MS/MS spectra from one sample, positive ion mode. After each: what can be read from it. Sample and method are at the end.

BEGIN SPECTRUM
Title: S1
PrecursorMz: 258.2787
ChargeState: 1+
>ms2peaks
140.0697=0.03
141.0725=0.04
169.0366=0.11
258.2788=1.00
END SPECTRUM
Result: Best ion formula, uncertain: C16H36NO+. This scan alone may not settle the call. tR 4.5 min.

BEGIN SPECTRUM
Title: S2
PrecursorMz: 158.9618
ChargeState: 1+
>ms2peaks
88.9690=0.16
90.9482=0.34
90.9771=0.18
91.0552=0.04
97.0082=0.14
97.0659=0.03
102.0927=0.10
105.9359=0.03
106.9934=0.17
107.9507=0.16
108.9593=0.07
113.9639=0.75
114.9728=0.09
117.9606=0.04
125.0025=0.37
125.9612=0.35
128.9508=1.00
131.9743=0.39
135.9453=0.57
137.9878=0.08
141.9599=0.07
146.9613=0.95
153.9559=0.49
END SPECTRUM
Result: Reads as inorganic or metal-containing ion. tR 4.5 min.

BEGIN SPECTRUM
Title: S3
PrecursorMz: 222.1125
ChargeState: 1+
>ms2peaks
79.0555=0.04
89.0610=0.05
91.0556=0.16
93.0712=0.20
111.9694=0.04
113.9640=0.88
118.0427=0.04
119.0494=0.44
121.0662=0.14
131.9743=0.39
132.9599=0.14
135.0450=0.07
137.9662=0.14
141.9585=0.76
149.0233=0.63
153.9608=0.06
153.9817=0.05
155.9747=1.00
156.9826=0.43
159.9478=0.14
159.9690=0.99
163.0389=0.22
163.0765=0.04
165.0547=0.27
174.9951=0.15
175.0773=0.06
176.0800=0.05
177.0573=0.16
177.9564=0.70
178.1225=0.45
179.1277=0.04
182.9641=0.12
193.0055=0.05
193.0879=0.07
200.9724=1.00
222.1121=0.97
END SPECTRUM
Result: Best ion formula, uncertain: C12H16NO3+. The call may need more than this one scan. Some main peaks are unassigned, so the spectrum may be mixed. tR 4.5 min.

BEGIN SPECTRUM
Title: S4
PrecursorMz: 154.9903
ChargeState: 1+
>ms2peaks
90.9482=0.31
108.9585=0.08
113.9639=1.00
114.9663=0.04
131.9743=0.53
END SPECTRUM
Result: Reads as inorganic or metal-containing ion. tR 4.5 min.

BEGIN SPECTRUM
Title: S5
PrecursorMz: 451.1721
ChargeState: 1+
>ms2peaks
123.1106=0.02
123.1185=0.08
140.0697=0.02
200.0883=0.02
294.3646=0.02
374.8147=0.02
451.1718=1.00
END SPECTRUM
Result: Best ion formula, uncertain: C24H28NaO7+. This ion alone may not settle the call. tR 4.4 min.

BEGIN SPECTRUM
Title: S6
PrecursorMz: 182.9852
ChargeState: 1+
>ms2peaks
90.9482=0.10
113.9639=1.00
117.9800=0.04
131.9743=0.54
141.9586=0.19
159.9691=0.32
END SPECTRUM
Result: Reads as inorganic or metal-containing ion. tR 4.4 min.

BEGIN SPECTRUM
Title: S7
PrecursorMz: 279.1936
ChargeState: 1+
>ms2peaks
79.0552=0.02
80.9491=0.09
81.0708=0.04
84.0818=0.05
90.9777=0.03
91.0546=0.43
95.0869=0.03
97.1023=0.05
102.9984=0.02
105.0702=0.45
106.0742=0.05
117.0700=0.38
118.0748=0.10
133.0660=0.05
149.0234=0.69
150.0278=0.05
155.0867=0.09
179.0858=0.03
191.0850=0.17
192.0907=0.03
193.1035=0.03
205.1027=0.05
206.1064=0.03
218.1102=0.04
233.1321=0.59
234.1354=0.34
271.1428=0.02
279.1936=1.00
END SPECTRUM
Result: The ion is C20H24N+. What was isolated is the M+1 isotope of that ion. tR 4.5 min.

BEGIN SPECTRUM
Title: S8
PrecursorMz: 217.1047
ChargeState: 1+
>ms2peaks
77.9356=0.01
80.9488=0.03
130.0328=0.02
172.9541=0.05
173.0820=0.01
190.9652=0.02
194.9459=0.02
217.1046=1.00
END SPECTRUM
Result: Reads as inorganic or metal-containing ion. tR 4.5 min.

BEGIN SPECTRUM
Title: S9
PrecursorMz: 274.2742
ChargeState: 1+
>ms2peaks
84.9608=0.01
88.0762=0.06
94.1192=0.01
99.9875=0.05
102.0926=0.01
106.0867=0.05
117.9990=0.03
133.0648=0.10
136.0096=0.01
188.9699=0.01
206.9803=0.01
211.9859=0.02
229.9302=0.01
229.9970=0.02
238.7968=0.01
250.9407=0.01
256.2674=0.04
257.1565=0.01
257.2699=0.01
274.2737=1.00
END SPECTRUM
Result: The ion is C16H36NO2+. tR 4.6 min.

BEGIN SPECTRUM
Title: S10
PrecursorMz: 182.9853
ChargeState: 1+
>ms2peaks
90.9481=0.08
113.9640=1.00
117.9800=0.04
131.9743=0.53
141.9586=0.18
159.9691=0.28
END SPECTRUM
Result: Reads as inorganic or metal-containing ion. tR 4.6 min.

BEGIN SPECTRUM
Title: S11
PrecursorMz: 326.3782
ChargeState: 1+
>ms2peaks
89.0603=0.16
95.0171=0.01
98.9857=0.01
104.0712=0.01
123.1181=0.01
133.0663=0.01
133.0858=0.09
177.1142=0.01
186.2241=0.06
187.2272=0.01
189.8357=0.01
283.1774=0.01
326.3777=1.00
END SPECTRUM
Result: Best ion formula, uncertain: C22H48N+. This scan alone may not settle the call. tR 4.6 min.

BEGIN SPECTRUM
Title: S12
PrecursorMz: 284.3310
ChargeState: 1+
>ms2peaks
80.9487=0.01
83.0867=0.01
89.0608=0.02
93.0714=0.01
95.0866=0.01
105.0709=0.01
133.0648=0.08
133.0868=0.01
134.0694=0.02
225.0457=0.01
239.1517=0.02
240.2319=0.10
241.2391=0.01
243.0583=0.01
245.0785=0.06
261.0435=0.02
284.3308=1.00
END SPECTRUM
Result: Unassigned. tR 4.4 min.

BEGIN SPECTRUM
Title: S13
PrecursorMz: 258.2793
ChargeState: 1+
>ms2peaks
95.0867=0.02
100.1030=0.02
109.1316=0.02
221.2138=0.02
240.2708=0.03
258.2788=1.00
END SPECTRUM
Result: Best ion formula, uncertain: C16H36NO+. tR 4.6 min.

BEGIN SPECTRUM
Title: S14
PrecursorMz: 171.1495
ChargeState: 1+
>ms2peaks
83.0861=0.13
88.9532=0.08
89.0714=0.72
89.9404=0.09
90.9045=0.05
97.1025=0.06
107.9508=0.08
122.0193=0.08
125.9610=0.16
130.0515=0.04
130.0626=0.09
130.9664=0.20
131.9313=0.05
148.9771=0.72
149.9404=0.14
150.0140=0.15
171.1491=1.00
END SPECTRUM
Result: The ion is C9H19N2O+. This scan alone may not settle the call. tR 4.6 min.

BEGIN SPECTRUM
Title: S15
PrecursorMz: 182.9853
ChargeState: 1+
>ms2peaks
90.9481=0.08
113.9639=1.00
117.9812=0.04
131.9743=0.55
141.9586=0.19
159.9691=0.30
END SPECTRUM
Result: Reads as inorganic or metal-containing ion. tR 4.5 min.

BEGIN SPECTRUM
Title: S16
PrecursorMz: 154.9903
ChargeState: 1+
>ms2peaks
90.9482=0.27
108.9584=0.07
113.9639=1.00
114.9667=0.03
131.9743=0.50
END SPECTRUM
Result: Reads as inorganic or metal-containing ion. tR 4.6 min.

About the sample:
Species: Homo sapiens
MS platform: Q Exactive
Preparation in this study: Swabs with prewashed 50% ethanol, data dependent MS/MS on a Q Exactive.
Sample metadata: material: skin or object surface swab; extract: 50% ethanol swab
Study: MS Group 4 Person 4.1 through 4.4
Accession: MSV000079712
